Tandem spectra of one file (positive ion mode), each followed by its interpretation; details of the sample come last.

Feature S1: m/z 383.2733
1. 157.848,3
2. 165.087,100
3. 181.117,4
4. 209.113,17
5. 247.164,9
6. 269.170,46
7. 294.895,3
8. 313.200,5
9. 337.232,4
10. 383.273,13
No confident match or formula. tR 8.1 min.

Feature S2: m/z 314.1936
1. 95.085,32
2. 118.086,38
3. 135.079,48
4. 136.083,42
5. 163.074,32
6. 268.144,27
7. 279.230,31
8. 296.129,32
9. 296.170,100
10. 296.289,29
Fragments with one fitting formula: 135.079 C9H11O+, 118.086 C5H12NO2+, 95.085 C7H11+. tR 9.9 min.

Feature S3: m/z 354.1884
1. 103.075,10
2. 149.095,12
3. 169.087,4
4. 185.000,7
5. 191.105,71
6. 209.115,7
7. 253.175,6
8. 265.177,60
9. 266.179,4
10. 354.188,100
Ranked ion formulas (unconfirmed): C18H28NO6+, score 0.71. Under C18H28NO6+: fragment formulas: 265.177 C16H25O3+, 209.115 C12H17O3+, 191.105 C12H15O2+, 149.095 C10H13O+, 103.075 C5H11O2+. tR 9.4 min.

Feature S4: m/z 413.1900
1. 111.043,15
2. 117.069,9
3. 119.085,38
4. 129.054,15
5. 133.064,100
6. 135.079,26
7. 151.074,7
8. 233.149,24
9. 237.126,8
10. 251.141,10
Ranked ion formulas (unconfirmed): C22H30NaO6+, score 0.18. Fragments with one fitting formula: 135.079 C9H11O+, 129.054 C6H9O3+, 119.085 C9H11+, 117.069 C9H9+, 111.043 C6H7O2+. tR 8.5 min.

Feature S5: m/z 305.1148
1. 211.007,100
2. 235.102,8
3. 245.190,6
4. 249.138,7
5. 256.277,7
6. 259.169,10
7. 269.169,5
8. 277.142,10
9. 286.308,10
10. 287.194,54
Ion formula C20H17O3+; adduct and structure open. A better scan would help confirm this. Some main peaks are unassigned, so the spectrum may be mixed. tR 9.2 min.

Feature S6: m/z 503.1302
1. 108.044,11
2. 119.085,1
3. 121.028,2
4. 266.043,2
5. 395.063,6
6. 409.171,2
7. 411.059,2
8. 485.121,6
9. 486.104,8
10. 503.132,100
Best ion formula, uncertain: C29H19N4O5+. A better scan would help confirm this. tR 8.2 min.
Candidates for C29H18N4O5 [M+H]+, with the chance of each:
- 0.12 Cc1cccc(N2C(=O)c3ccc(C(=O)c4ccc5c(c4)C(=O)N(c4cccc(C)n4)C5=O)cc3C2=O)n1
- 0.07 O=C(c1ccc2c(c1)C(=O)N(Cc1cccnc1)C2=O)c1ccc2c(c1)C(=O)N(Cc1cccnc1)C2=O
- 0.81 not listed
Assigned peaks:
- 108.044 C6H6NO+
- 121.028 C7H5O2+
- 266.043 C15H8NO4+
- 485.121 C29H17N4O4+
- 486.104 C29H16N3O5+
- 503.132 precursor

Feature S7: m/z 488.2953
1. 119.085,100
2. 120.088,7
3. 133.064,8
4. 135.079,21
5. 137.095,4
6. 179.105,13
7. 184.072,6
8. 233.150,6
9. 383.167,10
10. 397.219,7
Best ion formula, uncertain: C28H42NO6+. tR 10.8 min.
Assigned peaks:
- 119.085 C9H11+
- 133.064 C9H9O+
- 135.079 C9H11O+
- 179.105 C11H15O2+

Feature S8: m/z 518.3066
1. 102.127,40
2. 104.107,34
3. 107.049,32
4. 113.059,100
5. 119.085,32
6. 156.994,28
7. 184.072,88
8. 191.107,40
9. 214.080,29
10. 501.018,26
Fragments with one fitting formula: 119.085 C9H11+, 113.059 C6H9O2+, 107.049 C7H7O+, 104.107 C5H14NO+, 102.127 C6H16N+. Commonly read as 104.107 (choline), though other structures fit. tR 10.3 min.

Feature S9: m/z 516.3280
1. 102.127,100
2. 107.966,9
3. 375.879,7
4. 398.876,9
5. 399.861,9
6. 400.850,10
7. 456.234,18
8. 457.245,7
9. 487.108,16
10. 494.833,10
Fragments with one fitting formula: 102.127 C6H16N+. tR 7.7 min.

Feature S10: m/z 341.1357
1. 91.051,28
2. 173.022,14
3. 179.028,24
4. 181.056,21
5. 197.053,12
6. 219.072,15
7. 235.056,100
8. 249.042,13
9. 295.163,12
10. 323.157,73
Ion formula C20H21O5+; adduct and structure open. A better scan would help confirm this. Some main peaks are unassigned, so the spectrum may be mixed. tR 10.4 min.

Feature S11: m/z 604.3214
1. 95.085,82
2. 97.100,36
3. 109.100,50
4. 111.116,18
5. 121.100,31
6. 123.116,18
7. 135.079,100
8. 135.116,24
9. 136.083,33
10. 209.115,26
Tentatively CC(C)(c1ccc(O)cc1)c1ccc(OCC(O)COc2ccc(C(C)(C)c3ccc(OCC(O)CO)cc3)cc2)cc1 or a related isomer (C36H42O7, [M+NH4]+). Likely class: Benzene and substituted derivatives. tR 11.3 min.
Candidates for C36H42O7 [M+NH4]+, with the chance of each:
- 0.44 CC(C)(c1ccc(O)cc1)c1ccc(OCC(O)COc2ccc(C(C)(C)c3ccc(OCC(O)CO)cc3)cc2)cc1
- 0.09 CC(C)(c1ccc(OCC(O)CO)cc1)c1ccc(Oc2ccc(C(C)(C)c3ccc(OCC(O)CO)cc3)cc2)cc1
- 0.47 not listed
Assigned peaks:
- 95.085 C7H11+
- 97.100 C7H13+
- 109.100 C8H13+
- 111.116 C8H15+
- 121.100 C9H13+
- 123.116 C9H15+
- 135.079 C9H11O+
- 135.116 C10H15+
- 209.115 C12H17O3+

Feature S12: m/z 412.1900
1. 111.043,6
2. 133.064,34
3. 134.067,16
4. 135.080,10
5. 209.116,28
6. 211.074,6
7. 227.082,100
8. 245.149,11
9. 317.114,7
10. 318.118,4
Fragments with one fitting formula: 135.080 C9H11O+, 111.043 C6H7O2+. tR 9.0 min.

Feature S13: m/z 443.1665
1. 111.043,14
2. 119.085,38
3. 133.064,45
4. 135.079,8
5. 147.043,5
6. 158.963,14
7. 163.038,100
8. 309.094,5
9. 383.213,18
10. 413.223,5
Ranked ion formulas (unconfirmed): C24H27O8+, score 0.81. The first would be C24H26O8 as [M+H]+. Under C24H27O8+: main product ions: 309.094 C15H17O7+, 163.038 C9H7O3+, 147.043 C9H7O2+, 135.079 C9H11O+, 133.064 C9H9O+, 119.085 C9H11+, 111.043 C6H7O2+. tR 7.9 min.

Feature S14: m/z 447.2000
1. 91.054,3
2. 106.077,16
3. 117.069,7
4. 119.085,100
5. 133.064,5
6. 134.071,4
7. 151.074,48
Ion C24H31O8+, likely [M+H]+ of C24H30O8; structure open. tR 8.7 min.
Candidates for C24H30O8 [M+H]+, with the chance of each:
- 0.12 COc1ccc(C2OC3COC(c4ccc(C)c(C)c4)OC3C(C(O)CO)O2)cc1OC
- 0.09 COc1ccc(C2OCC3OC(c4ccc(C)c(C)c4)OC(C(O)CO)C3O2)cc1OC
- 0.79 not listed
Assigned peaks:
- 106.077 C8H10+•
- 117.069 C9H9+
- 119.085 C9H11+
- 133.064 C9H9O+
- 151.074 C9H11O2+

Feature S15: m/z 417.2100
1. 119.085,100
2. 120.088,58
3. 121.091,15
Ranked ion formulas (unconfirmed): C21H29N4O5+, score 0.17. Fragments with one fitting formula: 119.085 C9H11+. tR 10.0 min.

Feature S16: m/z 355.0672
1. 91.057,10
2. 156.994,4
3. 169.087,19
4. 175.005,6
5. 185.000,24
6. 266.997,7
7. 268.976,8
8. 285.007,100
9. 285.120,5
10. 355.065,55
Reads as siloxane background ion. tR 7.7 min.

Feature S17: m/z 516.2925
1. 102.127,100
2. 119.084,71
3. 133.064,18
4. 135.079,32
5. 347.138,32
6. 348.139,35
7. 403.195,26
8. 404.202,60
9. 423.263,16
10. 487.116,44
Fragments with one fitting formula: 135.079 C9H11O+, 119.084 C9H11+, 102.127 C6H16N+. tR 9.1 min.

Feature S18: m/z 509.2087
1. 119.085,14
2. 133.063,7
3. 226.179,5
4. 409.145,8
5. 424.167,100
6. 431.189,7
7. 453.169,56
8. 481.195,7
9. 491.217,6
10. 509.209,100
Fragments with one fitting formula: 133.063 C9H9O+, 119.085 C9H11+. tR 9.7 min.

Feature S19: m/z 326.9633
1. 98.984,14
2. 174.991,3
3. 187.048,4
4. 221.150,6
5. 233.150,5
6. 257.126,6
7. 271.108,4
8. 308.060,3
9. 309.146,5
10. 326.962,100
No annotation. tR 8.4 min.

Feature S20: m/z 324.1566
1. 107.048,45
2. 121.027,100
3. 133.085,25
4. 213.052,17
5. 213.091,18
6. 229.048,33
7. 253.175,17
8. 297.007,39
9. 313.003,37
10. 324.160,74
Best ion formula, uncertain: C20H22NO3+. A better scan would help confirm this. tR 8.4 min.

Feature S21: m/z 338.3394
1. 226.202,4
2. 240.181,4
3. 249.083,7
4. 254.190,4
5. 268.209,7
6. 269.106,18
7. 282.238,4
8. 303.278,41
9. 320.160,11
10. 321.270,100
Ion formula C22H44NO+; adduct and structure open. A better scan would help confirm this. Some main peaks are unassigned, so the spectrum may be mixed. tR 9.0 min.

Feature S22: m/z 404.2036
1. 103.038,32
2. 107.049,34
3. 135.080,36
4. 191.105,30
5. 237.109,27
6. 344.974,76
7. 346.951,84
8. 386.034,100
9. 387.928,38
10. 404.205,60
Best ion formula, uncertain: C22H30NO6+. tR 9.6 min.

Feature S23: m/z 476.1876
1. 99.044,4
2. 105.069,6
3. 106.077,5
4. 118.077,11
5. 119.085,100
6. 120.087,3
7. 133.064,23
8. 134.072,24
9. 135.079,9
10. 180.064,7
Best ion formula, uncertain: C24H30NO9+. A better scan would help confirm this. tR 10.5 min.
Assigned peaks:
- 105.069 C8H9+
- 118.077 C9H10+•
- 119.085 C9H11+
- 133.064 C9H9O+
- 134.072 C9H10O+•
- 135.079 C9H11O+
- 180.064 C9H10NO3+

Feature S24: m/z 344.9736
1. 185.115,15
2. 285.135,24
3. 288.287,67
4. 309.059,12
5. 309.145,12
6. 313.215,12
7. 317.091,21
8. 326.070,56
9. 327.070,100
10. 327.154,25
Unknown. tR 8.3 min.

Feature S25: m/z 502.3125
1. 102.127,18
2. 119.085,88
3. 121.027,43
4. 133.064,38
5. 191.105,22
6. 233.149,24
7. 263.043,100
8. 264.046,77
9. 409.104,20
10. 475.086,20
Fragments with one fitting formula: 119.085 C9H11+, 102.127 C6H16N+. tR 9.1 min.

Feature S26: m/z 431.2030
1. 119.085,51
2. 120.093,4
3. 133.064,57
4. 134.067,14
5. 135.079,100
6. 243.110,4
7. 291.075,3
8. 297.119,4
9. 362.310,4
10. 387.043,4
Ion formula C24H31O7+; adduct and structure open. A better scan would help confirm this. tR 10.2 min.
Assigned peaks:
- 119.085 C9H11+
- 133.064 C9H9O+
- 135.079 C9H11O+

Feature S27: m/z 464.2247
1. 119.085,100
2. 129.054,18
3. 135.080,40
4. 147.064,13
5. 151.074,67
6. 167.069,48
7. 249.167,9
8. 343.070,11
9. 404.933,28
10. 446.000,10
Best ion formula, uncertain: C24H34NO8+. tR 8.9 min.
Assigned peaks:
- 119.085 C9H11+
- 129.054 C6H9O3+
- 135.080 C9H11O+
- 147.064 C6H11O4+
- 151.074 C9H11O2+
- 167.069 C9H11O3+
- 249.167 C12H25O5+

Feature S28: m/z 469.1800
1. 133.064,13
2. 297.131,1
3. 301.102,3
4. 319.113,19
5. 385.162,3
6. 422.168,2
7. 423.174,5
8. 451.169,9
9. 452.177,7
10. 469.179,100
Best ion formula, uncertain: C24H30NaO8+. A better scan would help confirm this. tR 8.9 min.
Assigned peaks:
- 133.064 C9H9O+
- 297.131 C15H21O6+
- 301.102 C15H18NaO5+
- 319.113 C15H20NaO6+
- 385.162 C22H25O6+
- 423.174 C23H28NaO6+
- 451.169 C24H28NaO7+
- 452.177 C24H29NaO7+•
- 469.179 precursor

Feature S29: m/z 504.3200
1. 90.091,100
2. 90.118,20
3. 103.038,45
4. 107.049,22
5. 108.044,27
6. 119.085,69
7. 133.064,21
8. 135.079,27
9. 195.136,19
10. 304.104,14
Best ion formula, uncertain: C29H47NO4P+. tR 10.7 min.
Assigned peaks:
- 90.091 C4H12NO+
- 107.049 C7H7O+
- 108.044 C6H6NO+
- 119.085 C9H11+
- 133.064 C9H9O+
- 135.079 C9H11O+

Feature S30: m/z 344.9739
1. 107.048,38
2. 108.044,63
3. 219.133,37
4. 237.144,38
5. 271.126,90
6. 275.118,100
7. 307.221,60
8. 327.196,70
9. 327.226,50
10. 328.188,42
Fragments with one fitting formula: 108.044 C6H6NO+, 107.048 C7H7O+. tR 9.5 min.

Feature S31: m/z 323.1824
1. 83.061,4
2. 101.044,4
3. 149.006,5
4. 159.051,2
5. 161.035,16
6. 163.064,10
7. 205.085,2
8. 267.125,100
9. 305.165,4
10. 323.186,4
Best ion formula, uncertain: C18H27O5+. A better scan would help confirm this. tR 10.7 min.

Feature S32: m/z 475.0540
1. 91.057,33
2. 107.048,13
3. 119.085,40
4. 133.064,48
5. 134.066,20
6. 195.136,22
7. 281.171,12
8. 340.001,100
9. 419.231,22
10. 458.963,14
Fragments with one fitting formula: 119.085 C9H11+, 107.048 C7H7O+. tR 9.4 min.

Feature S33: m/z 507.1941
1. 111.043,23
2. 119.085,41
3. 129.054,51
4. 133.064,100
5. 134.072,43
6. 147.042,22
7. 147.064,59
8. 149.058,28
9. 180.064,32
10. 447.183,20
Fragments with one fitting formula: 129.054 C6H9O3+, 119.085 C9H11+, 111.043 C6H7O2+. tR 9.0 min.

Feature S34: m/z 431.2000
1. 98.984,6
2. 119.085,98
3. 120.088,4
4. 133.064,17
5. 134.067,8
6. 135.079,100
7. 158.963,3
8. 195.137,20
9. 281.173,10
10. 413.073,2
Fragments with one fitting formula: 135.079 C9H11O+, 119.085 C9H11+. tR 9.3 min.

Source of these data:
Organism: Homo sapiens
Acquired on: LTQ Orbitrap Velos
Preparation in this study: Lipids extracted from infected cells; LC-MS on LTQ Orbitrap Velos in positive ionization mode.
Treatment: mock infection
Method: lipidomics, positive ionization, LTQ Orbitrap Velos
Strain: 2B4
Time: 60 h post-infection
Dose: MOI 5
Material: cells
Project: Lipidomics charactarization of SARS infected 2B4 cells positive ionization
Tags: proteomics
